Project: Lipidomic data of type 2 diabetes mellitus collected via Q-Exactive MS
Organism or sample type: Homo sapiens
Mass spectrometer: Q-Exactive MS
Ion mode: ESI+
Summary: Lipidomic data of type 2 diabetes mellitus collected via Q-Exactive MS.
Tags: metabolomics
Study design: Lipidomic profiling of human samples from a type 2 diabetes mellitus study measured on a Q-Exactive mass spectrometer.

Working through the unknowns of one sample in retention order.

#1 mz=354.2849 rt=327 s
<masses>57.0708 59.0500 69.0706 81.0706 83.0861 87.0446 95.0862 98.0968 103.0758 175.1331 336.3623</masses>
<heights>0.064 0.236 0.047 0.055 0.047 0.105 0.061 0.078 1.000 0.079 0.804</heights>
<assignment>"C4H9+" "C3H7O+" "C5H9+" "C6H9+" "C6H11+" "C4H7O2+" "C7H11+" "" "C5H11O2+" "C9H19O3+" ""</assignment>
Call: Ion C17H40NO6+, likely [M+NH4]+ of C17H36O6; structure open.
Chance of each structure for C17H36O6 [M+NH4]+: CCCCOCCOCCOCOCCOCCOCCCC: 0.48; CC(C)COCCOCCOCOCCOCCOCC(C)C: 0.05; something else: 0.47

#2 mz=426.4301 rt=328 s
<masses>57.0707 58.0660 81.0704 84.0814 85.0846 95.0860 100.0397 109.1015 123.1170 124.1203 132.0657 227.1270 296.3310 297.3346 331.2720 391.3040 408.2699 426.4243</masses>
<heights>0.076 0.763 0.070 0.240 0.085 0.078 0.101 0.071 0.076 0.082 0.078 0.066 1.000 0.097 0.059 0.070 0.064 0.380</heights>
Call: Ion formula probably C27H56NO2+.

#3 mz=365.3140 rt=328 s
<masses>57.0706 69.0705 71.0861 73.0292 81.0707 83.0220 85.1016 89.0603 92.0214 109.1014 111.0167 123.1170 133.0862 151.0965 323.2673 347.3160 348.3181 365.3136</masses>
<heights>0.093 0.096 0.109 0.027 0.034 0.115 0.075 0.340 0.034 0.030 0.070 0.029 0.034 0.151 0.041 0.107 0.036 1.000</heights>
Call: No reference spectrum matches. Formula: undetermined. Mass differences fit C3H6 to 323.2673. By mass alone: 133.0862 C6H13O3+, 123.1170 C9H15+, 109.1014 C8H13+, 89.0603 C4H9O2+, 85.1016 C6H13+, 71.0861 C5H11+, 69.0705 C5H9+.

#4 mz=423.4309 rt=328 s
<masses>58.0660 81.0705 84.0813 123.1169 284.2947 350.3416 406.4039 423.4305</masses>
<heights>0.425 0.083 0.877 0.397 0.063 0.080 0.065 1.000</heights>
<assignment>"C3H8N+" "C6H9+" "C5H10N+" "C9H15+" "C18H38NO+" "" "" "C27H55N2O+ (precursor)"</assignment>
Call: [M+H]+ of C27H54N2O; probably N-(2,2,6,6-tetramethylpiperidin-4-yl)octadecanamide, CCCCCCCCCCCCCCCCCC(=O)NC1CC(C)(C)NC(C)(C)C1 or a near isomer.
Chance of each structure for C27H54N2O [M+H]+: N-(2,2,6,6-tetramethylpiperidin-4-yl)octadecanamide, CCCCCCCCCCCCCCCCCC(=O)NC1CC(C)(C)NC(C)(C)C1: 0.78; something else: 0.22

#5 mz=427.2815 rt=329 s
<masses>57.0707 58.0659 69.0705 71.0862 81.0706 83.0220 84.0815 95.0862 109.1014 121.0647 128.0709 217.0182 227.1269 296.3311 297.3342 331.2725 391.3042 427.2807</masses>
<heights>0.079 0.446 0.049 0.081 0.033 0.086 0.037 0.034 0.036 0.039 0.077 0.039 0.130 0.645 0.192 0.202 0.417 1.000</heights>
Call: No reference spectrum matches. Formula: undetermined. By mass alone: 128.0709 C6H10NO2+, 121.0647 C8H9O+, 109.1014 C8H13+, 95.0862 C7H11+, 84.0815 C5H10N+, 81.0706 C6H9+, 71.0862 C5H11+, 69.0705 C5H9+.

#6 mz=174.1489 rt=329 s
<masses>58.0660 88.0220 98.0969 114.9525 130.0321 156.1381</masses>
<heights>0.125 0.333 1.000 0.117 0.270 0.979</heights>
<assignment>"C3H8N+" "" "C6H12N+" "" "" "C9H18NO+"</assignment>
Call: The ion is C9H20NO2+.
Chance of each structure for C9H21NO3 [M+H-H2O]+: Triisopropanolamine, CC(O)CN(CC(C)O)CC(C)O: 0.30; something else: 0.70

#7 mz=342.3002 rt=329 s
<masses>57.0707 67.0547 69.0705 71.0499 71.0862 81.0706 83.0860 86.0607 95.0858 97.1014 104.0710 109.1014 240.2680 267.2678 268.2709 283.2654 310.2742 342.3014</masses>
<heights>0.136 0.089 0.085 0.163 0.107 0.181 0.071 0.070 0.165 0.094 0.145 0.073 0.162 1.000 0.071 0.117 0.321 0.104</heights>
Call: The ion is C20H40NO3+.

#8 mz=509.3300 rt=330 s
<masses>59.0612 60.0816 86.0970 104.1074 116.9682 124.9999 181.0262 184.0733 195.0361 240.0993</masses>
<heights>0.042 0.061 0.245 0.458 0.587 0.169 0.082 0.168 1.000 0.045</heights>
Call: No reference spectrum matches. Formula: undetermined. By mass alone: 104.1074 C5H14NO+, 86.0970 C5H12N+.
